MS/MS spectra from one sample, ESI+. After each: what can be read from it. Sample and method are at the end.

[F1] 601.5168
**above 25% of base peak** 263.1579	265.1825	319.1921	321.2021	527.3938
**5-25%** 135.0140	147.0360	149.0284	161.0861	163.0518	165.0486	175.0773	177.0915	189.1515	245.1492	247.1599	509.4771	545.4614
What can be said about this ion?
Ion formula probably C39H69O4+. A better scan would help confirm this. tR 15.1 min.

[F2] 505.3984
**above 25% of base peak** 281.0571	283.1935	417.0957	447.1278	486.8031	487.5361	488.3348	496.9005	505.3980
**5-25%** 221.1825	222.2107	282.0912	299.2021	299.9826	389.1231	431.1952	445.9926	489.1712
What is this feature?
Ion formula probably C30H53N2O4+. A better scan would help confirm this. Some main peaks are unassigned, so the spectrum may be mixed. tR 15.2 min.

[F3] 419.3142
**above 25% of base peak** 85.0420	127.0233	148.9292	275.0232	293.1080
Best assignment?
Ion formula probably C26H43O4+. A better scan would help confirm this. Some main peaks are unassigned, so the spectrum may be mixed. tR 15.4 min.

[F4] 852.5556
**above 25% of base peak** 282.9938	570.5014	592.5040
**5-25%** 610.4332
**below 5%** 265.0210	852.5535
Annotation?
Ion formula probably C43H83NO13P+. This ion alone may not settle the call. tR 15.4 min.

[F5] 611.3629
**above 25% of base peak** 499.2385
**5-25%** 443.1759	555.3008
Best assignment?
Ion formula probably C40H52O3P+. Class: Benzene and substituted derivatives. Confidence 0.66. tR 15.5 min.
Annotated peaks: 443.1759: C28H28O3P+; 499.2385: C32H36O3P+; 555.3008: C36H44O3P+ (loss of C4H8)
Chance of each structure for C40H51O3P [M+H]+: CC(C)(C)c1ccc(OP(Oc2ccc(-c3ccccc3)cc2)Oc2ccc(C(C)(C)C)cc2C(C)(C)C)c(C(C)(C)C)c1 (in silico), p=0.10; none of these, p=0.90

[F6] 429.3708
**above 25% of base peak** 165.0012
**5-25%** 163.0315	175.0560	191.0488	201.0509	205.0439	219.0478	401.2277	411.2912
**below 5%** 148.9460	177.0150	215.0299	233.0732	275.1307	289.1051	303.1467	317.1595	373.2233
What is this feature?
Composition C29H49O2+; not identified further. A better scan would help confirm this. Some main peaks are unassigned, so the spectrum may be mixed. tR 15.6 min.

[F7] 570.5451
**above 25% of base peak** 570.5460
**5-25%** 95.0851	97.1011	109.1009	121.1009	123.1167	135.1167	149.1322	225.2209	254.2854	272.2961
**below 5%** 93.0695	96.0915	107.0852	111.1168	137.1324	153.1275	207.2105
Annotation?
Fragments with one fitting formula: 153.1275 C10H17O+, 149.1322 C11H17+, 137.1324 C10H17+, 135.1167 C10H15+, 123.1167 C9H15+, 121.1009 C9H13+, 111.1168 C8H15+, 109.1009 C8H13+, 107.0852 C8H11+, 97.1011 C7H13+, 95.0851 C7H11+, 93.0695 C7H9+. tR 15.6 min.

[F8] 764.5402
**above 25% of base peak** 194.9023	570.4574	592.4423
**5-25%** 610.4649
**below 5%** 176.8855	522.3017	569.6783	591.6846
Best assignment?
Ion formula probably C40H79NO10P+. A better scan would help confirm this. tR 15.8 min.

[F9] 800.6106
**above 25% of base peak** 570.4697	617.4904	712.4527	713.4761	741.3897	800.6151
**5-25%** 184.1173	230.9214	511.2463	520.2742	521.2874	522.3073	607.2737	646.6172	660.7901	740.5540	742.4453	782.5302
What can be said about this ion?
Ion formula probably C45H87NO8P+. A better scan would help confirm this. Some main peaks are unassigned, so the spectrum may be mixed. tR 15.8 min.

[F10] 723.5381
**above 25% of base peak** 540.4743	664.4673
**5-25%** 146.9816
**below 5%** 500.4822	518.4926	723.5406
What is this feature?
Tentatively the lipid SM 34:2;O2 (C39H77N2O6P, [M+Na]+). Confidence 0.55. tR 16.0 min.
Annotated peaks: 146.9816: C2H5NaO4P+; 664.4673: C36H68NNaO6P+ (loss of C3H9N); 723.5406: C39H77N2NaO6P+ (precursor)

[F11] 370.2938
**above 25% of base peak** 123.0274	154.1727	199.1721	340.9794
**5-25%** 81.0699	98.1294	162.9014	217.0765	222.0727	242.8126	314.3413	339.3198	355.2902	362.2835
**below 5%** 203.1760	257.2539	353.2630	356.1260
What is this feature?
Ion formula probably C21H40NO4+. Some main peaks are unassigned, so the spectrum may be mixed. tR 16.0 min.

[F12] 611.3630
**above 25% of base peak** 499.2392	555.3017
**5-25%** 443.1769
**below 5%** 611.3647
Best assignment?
Ion formula probably C40H52O3P+. Class: Benzene and substituted derivatives. Confidence 0.66. tR 16.1 min.
Annotated peaks: 443.1769: C28H28O3P+; 499.2392: C32H36O3P+; 555.3017: C36H44O3P+ (loss of C4H8); 611.3647: C40H52O3P+ (precursor)
Chance of each structure for C40H51O3P [M+H]+: CC(C)(C)c1ccc(OP(Oc2ccc(-c3ccccc3)cc2)Oc2ccc(C(C)(C)C)cc2C(C)(C)C)c(C(C)(C)C)c1 (in silico), p=0.10; none of these, p=0.90

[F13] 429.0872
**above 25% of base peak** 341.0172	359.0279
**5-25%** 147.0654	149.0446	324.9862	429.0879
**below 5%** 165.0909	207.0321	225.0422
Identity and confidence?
Likely siloxane background ion. Confidence 0.95. tR 16.1 min.

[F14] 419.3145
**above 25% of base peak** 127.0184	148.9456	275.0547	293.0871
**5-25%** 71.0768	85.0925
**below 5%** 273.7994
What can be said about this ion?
Composition C26H43O4+; not identified further. A better scan would help confirm this. Some main peaks are unassigned, so the spectrum may be mixed. tR 16.3 min.

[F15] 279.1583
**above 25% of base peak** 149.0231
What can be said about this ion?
Likely formula C16H22O4 ([M+H]+, ion C16H23O4+). Class: Benzene and substituted derivatives. Confidence 0.91. tR 16.3 min.
Annotated peaks: 149.0231: C8H5O3+
Chance of each structure for C16H22O4 [M+H]+: Dibutyl phthalate, CCCCOC(=O)c1ccccc1C(=O)OCCCC, p=0.30; Diisobutyl phthalate, CC(C)COC(=O)c1ccccc1C(=O)OCC(C)C, p=0.08; MEHP, CCCCC(CC)COC(=O)c1ccccc1C(=O)O, p=0.05; Octyl hydrogen phthalate, CCCCCCCCOC(=O)c1ccccc1C(=O)O, p=0.05; none of these, p=0.52

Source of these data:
Organism or sample type: Homo sapiens
Acquired on: LTQ Velos ETD
Method: LC-MS/MS lipidomics positive mode
Clinical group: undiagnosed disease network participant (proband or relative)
Material: blood plasma
Title: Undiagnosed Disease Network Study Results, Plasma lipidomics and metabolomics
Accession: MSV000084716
